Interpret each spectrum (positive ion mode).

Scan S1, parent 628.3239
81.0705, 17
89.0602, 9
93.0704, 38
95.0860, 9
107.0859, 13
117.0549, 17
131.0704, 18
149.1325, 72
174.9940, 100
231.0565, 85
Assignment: Small ions: 149.1325 C11H17+, 131.0704 C6H11O3+, 117.0549 C5H9O3+, 107.0859 C8H11+, 95.0860 C7H11+, 93.0704 C7H9+, 89.0602 C4H9O2+, 81.0705 C6H9+. Ranked ion formulas (unconfirmed): C34H50N3O4S2+ 0.15. Observed at 669 s.

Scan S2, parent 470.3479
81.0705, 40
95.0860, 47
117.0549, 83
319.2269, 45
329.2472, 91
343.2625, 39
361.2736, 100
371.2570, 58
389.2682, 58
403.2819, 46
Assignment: Ion formula probably C26H48NO6+. This ion alone may not settle the call. Observed at 673 s.
Assigned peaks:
81.0705 C6H9+
95.0860 C7H11+
117.0549 C5H9O3+
361.2736 C23H37O3+
389.2682 C24H37O4+

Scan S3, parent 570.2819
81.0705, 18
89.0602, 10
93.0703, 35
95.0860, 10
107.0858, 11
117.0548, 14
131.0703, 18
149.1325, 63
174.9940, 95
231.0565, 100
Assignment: Small ions: 149.1325 C11H17+, 131.0703 C6H11O3+, 117.0548 C5H9O3+, 107.0858 C8H11+, 95.0860 C7H11+, 93.0703 C7H9+, 89.0602 C4H9O2+, 81.0705 C6H9+. Observed at 669 s.

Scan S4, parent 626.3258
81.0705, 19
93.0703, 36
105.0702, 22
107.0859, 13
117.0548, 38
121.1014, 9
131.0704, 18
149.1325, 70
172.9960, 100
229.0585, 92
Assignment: Small ions: 149.1325 C11H17+, 131.0704 C6H11O3+, 121.1014 C9H13+, 117.0548 C5H9O3+, 107.0859 C8H11+, 105.0702 C8H9+, 93.0703 C7H9+, 81.0705 C6H9+. Ranked ion formulas (unconfirmed): C34H48N3O6S+ 0.33. Observed at 670 s.

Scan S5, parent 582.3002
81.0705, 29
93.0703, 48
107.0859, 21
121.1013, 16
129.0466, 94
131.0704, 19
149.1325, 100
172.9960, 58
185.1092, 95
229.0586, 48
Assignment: Small ions: 149.1325 C11H17+, 131.0704 C6H11O3+, 121.1013 C9H13+, 107.0859 C8H11+, 93.0703 C7H9+, 81.0705 C6H9+. Observed at 672 s.

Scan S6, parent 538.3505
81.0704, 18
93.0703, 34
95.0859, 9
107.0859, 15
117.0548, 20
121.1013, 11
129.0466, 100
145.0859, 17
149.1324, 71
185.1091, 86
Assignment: Small ions: 149.1324 C11H17+, 145.0859 C7H13O3+, 121.1013 C9H13+, 117.0548 C5H9O3+, 107.0859 C8H11+, 95.0859 C7H11+, 93.0703 C7H9+, 81.0704 C6H9+. Ranked ion formulas (unconfirmed): C26H53NO8P+ 0.46. Observed at 668 s.

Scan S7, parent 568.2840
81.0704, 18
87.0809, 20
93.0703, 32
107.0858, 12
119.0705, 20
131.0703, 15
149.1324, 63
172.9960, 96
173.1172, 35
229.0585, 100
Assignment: Ion formula probably C26H51BrNO7+. Observed at 669 s.
Assigned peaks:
81.0704 C6H9+
87.0809 C5H11O+
93.0703 C7H9+
107.0858 C8H11+
119.0705 C5H11O3+
131.0703 C6H11O3+
149.1324 C11H17+
172.9960 C7H10Br+
173.1172 C9H17O3+
229.0585 C11H18Br+

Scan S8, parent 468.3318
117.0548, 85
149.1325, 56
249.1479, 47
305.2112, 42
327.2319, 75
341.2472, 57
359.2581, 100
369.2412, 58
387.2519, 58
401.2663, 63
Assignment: C26H46NO6+; most likely C26H42O6 as [M+NH4]+. No structure assigned. Observed at 666 s.
Assigned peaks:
117.0548 C5H9O3+
149.1325 C11H17+
305.2112 C19H29O3+
341.2472 C23H33O2+
359.2581 C23H35O3+

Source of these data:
Source given for the study: environmental samples
Mass spectrometer: Q Exactive
Preparation in this study: Seawater solid-phase extraction on PPL cartridges, analysed by untargeted LC-MS/MS on a Q Exactive.
Extract: PPL solid-phase extraction
Material: coastal sea water DOM
Title: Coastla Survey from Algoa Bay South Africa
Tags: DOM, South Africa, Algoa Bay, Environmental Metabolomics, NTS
